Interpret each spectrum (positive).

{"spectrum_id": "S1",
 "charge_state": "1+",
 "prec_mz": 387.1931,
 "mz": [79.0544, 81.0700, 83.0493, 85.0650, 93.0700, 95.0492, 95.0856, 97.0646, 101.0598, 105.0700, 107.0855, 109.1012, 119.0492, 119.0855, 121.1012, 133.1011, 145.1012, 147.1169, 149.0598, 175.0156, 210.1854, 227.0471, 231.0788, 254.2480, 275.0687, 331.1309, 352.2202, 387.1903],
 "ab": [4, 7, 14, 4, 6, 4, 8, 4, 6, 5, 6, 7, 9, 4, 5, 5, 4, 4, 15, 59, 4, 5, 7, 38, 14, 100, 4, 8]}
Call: Likely formula C21H26N2O5 ([M+H]+, ion C21H27N2O5+). RT = 580 s

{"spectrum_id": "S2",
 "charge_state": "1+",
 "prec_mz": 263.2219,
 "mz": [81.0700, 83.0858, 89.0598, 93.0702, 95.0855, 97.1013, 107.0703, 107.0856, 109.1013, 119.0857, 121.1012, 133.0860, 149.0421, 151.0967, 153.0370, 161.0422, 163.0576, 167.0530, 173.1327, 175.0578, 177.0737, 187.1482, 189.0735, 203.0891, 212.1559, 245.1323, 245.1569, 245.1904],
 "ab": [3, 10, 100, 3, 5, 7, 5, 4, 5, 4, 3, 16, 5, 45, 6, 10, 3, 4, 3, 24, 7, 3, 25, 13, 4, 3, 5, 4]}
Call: [M+H]+ of C14H30O4; a weak lead is 2-[2-(2-octoxyethoxy)ethoxy]ethanol, CCCCCCCCOCCOCCOCCO or something close to it. RT = 578 s.
Possible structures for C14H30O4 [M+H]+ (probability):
- 2-[2-(2-octoxyethoxy)ethoxy]ethanol, CCCCCCCCOCCOCCOCCO 0.14
- something else 0.86
Assigned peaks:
- 83.0858 C6H11+
- 95.0855 C7H11+
- 97.1013 C7H13+
- 107.0703 C4H11O3+
- 107.0856 C8H11+
- 109.1013 C8H13+
- 151.0967 C6H15O4+

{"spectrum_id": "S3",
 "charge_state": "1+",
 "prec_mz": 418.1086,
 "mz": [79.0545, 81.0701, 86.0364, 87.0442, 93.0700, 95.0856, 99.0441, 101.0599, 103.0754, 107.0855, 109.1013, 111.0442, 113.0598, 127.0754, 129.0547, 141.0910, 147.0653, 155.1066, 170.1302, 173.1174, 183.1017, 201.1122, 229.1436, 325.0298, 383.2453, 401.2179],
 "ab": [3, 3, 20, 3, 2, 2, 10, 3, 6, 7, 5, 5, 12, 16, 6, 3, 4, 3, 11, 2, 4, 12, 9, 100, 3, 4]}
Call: Small ions: 129.0547 C6H9O3+, 127.0754 C7H11O2+, 113.0598 C6H9O2+, 111.0442 C6H7O2+, 109.1013 C8H13+, 107.0855 C8H11+, 103.0754 C5H11O2+, 99.0441 C5H7O2+. No confident formula. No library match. RT = 584 s

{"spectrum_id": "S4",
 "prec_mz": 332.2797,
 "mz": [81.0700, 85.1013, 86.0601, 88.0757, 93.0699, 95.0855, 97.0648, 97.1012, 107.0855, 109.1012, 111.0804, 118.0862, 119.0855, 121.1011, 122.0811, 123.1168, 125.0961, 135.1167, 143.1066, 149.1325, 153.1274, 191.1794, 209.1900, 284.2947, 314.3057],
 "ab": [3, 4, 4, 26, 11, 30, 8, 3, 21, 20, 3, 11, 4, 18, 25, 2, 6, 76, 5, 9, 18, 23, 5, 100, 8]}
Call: Ion formula probably C18H38NO4+. RT = 585 s.
Assigned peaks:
- 93.0699 C7H9+
- 95.0855 C7H11+
- 97.0648 C6H9O+
- 107.0855 C8H11+
- 109.1012 C8H13+
- 121.1011 C9H13+
- 125.0961 C8H13O+
- 135.1167 C10H15+
- 143.1066 C8H15O2+
- 149.1325 C11H17+
- 153.1274 C10H17O+

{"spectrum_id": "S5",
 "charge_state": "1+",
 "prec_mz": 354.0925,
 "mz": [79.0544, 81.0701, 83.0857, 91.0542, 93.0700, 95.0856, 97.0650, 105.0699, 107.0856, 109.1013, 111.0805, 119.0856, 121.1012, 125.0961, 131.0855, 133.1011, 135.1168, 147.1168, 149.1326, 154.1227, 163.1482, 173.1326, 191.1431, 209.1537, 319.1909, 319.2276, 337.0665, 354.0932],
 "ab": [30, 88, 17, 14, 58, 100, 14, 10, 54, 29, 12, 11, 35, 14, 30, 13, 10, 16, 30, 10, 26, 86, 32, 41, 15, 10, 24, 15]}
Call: Mass differences fit NH3 to 337.0665. Small ions: 149.1326 C11H17+, 147.1168 C11H15+, 135.1168 C10H15+, 133.1011 C10H13+, 131.0855 C10H11+, 125.0961 C8H13O+, 121.1012 C9H13+, 119.0856 C9H11+, 111.0805 C7H11O+, 109.1013 C8H13+, 107.0856 C8H11+, 105.0699 C8H9+, 97.0650 C6H9O+, 95.0856 C7H11+, 93.0700 C7H9+, 91.0542 C7H7+, 83.0857 C6H11+, 81.0701 C6H9+, 79.0544 C6H7+. Ranked ion formulas (unconfirmed): C17H21ClNO3S+, score 0.42. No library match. RT = 582 s

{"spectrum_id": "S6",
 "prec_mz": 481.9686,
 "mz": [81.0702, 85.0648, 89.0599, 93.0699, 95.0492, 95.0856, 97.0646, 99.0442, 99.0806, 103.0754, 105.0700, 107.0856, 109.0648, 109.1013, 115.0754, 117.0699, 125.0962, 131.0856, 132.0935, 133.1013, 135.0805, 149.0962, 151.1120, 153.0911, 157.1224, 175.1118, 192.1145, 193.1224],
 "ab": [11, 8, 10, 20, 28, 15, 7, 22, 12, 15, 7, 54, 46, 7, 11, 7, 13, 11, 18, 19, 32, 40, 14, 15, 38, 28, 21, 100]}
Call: Small ions: 157.1224 C9H17O2+, 153.0911 C9H13O2+, 151.1120 C10H15O+, 149.0962 C10H13O+, 135.0805 C9H11O+, 133.1013 C10H13+, 131.0856 C10H11+, 125.0962 C8H13O+, 117.0699 C9H9+, 115.0754 C6H11O2+, 109.1013 C8H13+, 109.0648 C7H9O+, 107.0856 C8H11+, 105.0700 C8H9+, 103.0754 C5H11O2+, 99.0806 C6H11O+, 99.0442 C5H7O2+, 97.0646 C6H9O+, 95.0856 C7H11+, 95.0492 C6H7O+, 93.0699 C7H9+, 89.0599 C4H9O2+, 85.0648 C5H9O+, 81.0702 C6H9+. No confident formula. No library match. RT = 588 s

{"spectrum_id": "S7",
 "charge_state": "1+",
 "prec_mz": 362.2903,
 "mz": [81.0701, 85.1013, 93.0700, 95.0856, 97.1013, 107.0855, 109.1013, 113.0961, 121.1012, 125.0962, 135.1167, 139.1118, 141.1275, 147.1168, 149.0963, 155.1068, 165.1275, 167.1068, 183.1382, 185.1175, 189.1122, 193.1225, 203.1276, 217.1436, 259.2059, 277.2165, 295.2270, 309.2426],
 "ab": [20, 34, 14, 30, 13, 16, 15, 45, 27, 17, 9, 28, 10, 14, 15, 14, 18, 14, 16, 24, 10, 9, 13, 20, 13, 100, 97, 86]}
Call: A weak lead: FA 18:1;O3 methyl ester, C19H36O5, [M+NH4]+. RT = 583 s.
Assigned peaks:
- 81.0701 C6H9+
- 85.1013 C6H13+
- 93.0700 C7H9+
- 95.0856 C7H11+
- 97.1013 C7H13+
- 107.0855 C8H11+
- 109.1013 C8H13+
- 113.0961 C7H13O+
- 121.1012 C9H13+
- 125.0962 C8H13O+
- 135.1167 C10H15+
- 139.1118 C9H15O+
- 141.1275 C9H17O+
- 147.1168 C11H15+
- 149.0963 C10H13O+
- 155.1068 C9H15O2+
- 165.1275 C11H17O+
- 167.1068 C10H15O2+
- 183.1382 C11H19O2+
- 185.1175 C10H17O3+
- 189.1122 C9H17O4+
- 193.1225 C12H17O2+
- 203.1276 C10H19O4+
- 217.1436 C11H21O4+
- 259.2059 C18H27O+
- 277.2165 C18H29O2+ (loss of CH11NO3)
- 295.2270 C18H31O3+ (loss of CH9NO2)
- 309.2426 C19H33O3+ (loss of 2 H2O + NH3)

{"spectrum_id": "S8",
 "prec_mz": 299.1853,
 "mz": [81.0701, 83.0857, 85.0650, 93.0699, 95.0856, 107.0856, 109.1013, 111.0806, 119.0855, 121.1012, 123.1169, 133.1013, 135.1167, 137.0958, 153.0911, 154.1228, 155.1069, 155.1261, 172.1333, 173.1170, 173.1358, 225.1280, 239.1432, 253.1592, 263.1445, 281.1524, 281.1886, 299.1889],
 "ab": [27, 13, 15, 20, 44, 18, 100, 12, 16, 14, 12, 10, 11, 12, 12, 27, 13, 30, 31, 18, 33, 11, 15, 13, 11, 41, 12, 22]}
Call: Ion formula probably C16H27O5+. RT = 581 s.
Assigned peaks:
- 81.0701 C6H9+
- 83.0857 C6H11+
- 85.0650 C5H9O+
- 93.0699 C7H9+
- 95.0856 C7H11+
- 107.0856 C8H11+
- 109.1013 C8H13+
- 111.0806 C7H11O+
- 119.0855 C9H11+
- 121.1012 C9H13+
- 123.1169 C9H15+
- 133.1013 C10H13+
- 135.1167 C10H15+
- 137.0958 C9H13O+
- 153.0911 C9H13O2+
- 155.1069 C9H15O2+
- 173.1170 C9H17O3+
- 299.1889 C16H27O5+ precursor

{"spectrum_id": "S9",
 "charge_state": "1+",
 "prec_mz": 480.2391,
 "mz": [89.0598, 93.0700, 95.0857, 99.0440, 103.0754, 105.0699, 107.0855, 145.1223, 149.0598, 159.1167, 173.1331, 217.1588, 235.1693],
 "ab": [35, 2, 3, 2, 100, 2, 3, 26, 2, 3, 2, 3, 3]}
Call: Ion formula probably C28H34NO6+. This ion alone may not settle the call. RT = 587 s.
Assigned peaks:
- 103.0754 C5H11O2+
- 145.1223 C8H17O2+

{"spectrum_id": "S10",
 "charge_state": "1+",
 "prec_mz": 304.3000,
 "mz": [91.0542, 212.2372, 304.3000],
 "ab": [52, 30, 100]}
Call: Benzododecinium, CCCCCCCCCCCC[N+](C)(C)Cc1ccccc1 or a close isomer (C21H38N, [M]+). RT = 588 s.
Possible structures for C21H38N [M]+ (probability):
- Benzododecinium, CCCCCCCCCCCC[N+](C)(C)Cc1ccccc1 0.97
- something else 0.03
Assigned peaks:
- 91.0542 C7H7+
- 212.2372 C14H30N+ (loss of C7H8)
- 304.3000 C21H38N+ precursor

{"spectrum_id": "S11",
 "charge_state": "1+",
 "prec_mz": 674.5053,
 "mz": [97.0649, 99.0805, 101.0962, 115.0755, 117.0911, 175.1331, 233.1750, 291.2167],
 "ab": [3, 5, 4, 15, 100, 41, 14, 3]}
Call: [M+NH4]+ of C33H68O12, probably PPG (11), CC(O)COC(C)COC(C)COC(C)COC(C)COC(C)COC(C)COC(C)COC(C)COC(C)COC(C)CO. RT = 578 s.
Possible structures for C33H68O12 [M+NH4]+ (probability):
- PPG (11), CC(O)COC(C)COC(C)COC(C)COC(C)COC(C)COC(C)COC(C)COC(C)COC(C)COC(C)CO 0.71
- something else 0.29
Assigned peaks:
- 99.0805 C6H11O+
- 101.0962 C6H13O+
- 115.0755 C6H11O2+
- 117.0911 C6H13O2+
- 175.1331 C9H19O3+
- 233.1750 C12H25O4+

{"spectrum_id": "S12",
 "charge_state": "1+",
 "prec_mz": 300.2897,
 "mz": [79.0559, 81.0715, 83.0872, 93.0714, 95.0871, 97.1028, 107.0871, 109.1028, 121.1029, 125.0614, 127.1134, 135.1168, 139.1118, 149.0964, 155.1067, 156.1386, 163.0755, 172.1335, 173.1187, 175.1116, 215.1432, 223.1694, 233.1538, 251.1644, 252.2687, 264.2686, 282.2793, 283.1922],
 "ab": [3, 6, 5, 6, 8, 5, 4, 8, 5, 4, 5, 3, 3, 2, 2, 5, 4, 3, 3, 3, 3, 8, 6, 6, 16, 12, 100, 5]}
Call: Likely formula C18H37NO2 ([M+H]+, ion C18H38NO2+). RT = 581 s.
Assigned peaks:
- 156.1386 C9H18NO+
- 252.2687 C17H34N+ (loss of CH4O2)
- 264.2686 C18H34N+ (loss of 2 H2O)
- 282.2793 C18H36NO+ (loss of H2O)

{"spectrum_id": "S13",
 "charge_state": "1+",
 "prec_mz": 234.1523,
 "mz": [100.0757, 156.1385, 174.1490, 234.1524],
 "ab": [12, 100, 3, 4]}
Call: Ion formula probably C11H24NO2S+. RT = 570 s.
Assigned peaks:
- 100.0757 C5H10NO+
- 156.1385 C9H18NO+ (loss of C2H6OS)
- 234.1524 C11H24NO2S+ precursor

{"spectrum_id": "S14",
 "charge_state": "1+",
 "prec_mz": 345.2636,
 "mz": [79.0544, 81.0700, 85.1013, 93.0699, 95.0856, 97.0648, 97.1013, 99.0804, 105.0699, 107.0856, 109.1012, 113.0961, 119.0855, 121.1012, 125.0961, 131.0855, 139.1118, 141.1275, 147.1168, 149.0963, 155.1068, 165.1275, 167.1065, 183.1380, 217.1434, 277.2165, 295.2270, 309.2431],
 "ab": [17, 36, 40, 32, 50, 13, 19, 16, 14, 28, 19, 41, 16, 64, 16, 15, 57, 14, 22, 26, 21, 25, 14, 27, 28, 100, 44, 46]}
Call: A weak lead: FA 18:1;O3 methyl ester, C19H36O5, [M+H]+. RT = 581 s.
Assigned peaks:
- 79.0544 C6H7+
- 81.0700 C6H9+
- 85.1013 C6H13+
- 93.0699 C7H9+
- 95.0856 C7H11+
- 97.0648 C6H9O+
- 97.1013 C7H13+
- 99.0804 C6H11O+
- 105.0699 C8H9+
- 107.0856 C8H11+
- 109.1012 C8H13+
- 113.0961 C7H13O+
- 119.0855 C9H11+
- 121.1012 C9H13+
- 125.0961 C8H13O+
- 131.0855 C10H11+
- 139.1118 C9H15O+
- 141.1275 C9H17O+
- 147.1168 C11H15+
- 149.0963 C10H13O+
- 155.1068 C9H15O2+
- 165.1275 C11H17O+
- 167.1065 C10H15O2+
- 183.1380 C11H19O2+
- 217.1434 C11H21O4+
- 277.2165 C18H29O2+ (loss of CH8O3)
- 295.2270 C18H31O3+ (loss of CH6O2)
- 309.2431 C19H33O3+ (loss of 2 H2O)

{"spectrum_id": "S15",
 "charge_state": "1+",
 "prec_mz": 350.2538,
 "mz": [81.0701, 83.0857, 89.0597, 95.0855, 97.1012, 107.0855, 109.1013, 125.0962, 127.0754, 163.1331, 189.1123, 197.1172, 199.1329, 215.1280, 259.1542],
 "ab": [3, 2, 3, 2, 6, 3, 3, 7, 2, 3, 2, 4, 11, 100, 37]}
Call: Composition C17H36NO6+; not identified further. Much of the strong signal is not assigned to this ion. RT = 572 s

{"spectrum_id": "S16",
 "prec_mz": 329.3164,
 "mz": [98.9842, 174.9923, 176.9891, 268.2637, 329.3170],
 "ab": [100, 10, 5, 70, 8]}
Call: Likely formula C19H40N2O2 ([M+H]+, ion C19H41N2O2+). Much of the strong signal is not assigned to this ion. RT = 572 s

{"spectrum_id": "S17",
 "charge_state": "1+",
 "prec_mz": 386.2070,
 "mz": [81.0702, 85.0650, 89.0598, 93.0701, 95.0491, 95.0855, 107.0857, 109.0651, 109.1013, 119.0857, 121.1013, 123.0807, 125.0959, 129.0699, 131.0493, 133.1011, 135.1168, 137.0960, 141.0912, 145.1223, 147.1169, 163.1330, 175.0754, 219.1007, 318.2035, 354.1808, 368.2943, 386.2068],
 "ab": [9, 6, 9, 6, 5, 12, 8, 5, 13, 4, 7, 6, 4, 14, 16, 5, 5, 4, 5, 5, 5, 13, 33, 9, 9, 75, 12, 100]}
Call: Mass differences fit CH4O to 354.1808. Small ions: 163.1330 C8H19O3+, 147.1169 C11H15+, 145.1223 C8H17O2+, 141.0912 C8H13O2+, 137.0960 C9H13O+, 135.1168 C10H15+, 133.1011 C10H13+, 129.0699 C10H9+, 125.0959 C8H13O+, 123.0807 C8H11O+, 121.1013 C9H13+, 119.0857 C9H11+, 109.1013 C8H13+, 109.0651 C7H9O+, 107.0857 C8H11+, 95.0855 C7H11+, 95.0491 C6H7O+, 93.0701 C7H9+, 89.0598 C4H9O2+, 85.0650 C5H9O+, 81.0702 C6H9+. Ranked ion formulas (unconfirmed): C21H28N3O4+, score 0.19. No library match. RT = 570 s

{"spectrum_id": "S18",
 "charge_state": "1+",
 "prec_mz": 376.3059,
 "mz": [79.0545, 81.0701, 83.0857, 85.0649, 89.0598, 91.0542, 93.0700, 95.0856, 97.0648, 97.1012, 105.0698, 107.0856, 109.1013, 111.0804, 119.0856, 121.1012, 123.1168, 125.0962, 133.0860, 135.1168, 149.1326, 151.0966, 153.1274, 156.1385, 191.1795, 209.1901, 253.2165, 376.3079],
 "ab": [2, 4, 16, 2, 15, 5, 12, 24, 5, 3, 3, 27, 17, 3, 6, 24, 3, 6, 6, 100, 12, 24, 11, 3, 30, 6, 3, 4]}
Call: Likely formula C20H38O5 ([M+NH4]+, ion C20H42NO5+). RT = 587 s.
Assigned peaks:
- 83.0857 C6H11+
- 91.0542 C7H7+
- 93.0700 C7H9+
- 95.0856 C7H11+
- 97.0648 C6H9O+
- 107.0856 C8H11+
- 109.1013 C8H13+
- 119.0856 C9H11+
- 121.1012 C9H13+
- 125.0962 C8H13O+
- 135.1168 C10H15+
- 149.1326 C11H17+
- 151.0966 C6H15O4+
- 153.1274 C10H17O+
- 191.1795 C14H23+
- 376.3079 C20H42NO5+ precursor

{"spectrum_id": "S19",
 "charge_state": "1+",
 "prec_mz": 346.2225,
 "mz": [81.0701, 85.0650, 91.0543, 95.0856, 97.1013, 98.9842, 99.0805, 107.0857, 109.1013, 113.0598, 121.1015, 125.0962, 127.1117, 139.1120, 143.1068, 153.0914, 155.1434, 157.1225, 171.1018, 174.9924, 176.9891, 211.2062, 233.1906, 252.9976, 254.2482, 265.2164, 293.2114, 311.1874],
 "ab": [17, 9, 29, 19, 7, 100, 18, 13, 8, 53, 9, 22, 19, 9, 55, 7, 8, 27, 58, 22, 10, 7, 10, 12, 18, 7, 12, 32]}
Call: Likely formula C17H28O6 ([M+NH4]+, ion C17H32NO6+). A better scan would help confirm this. RT = 569 s.
Assigned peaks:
- 81.0701 C6H9+
- 85.0650 C5H9O+
- 91.0543 C7H7+
- 95.0856 C7H11+
- 97.1013 C7H13+
- 99.0805 C6H11O+
- 107.0857 C8H11+
- 109.1013 C8H13+
- 113.0598 C6H9O2+
- 121.1015 C9H13+
- 125.0962 C8H13O+
- 127.1117 C8H15O+
- 139.1120 C9H15O+
- 143.1068 C8H15O2+
- 153.0914 C9H13O2+
- 155.1434 C10H19O+
- 157.1225 C9H17O2+
- 171.1018 C9H15O3+
- 211.2062 C14H27O+
- 233.1906 C16H25O+

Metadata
Source given for the study: environmental samples
MS platform: Q Exactive
Study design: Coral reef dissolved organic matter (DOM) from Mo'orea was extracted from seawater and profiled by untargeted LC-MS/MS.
Method: Q Exactive LC-MS/MS, PPL extract
Setting: coral reef, Mo'orea
Material: seawater DOM (PPL extract)
Title: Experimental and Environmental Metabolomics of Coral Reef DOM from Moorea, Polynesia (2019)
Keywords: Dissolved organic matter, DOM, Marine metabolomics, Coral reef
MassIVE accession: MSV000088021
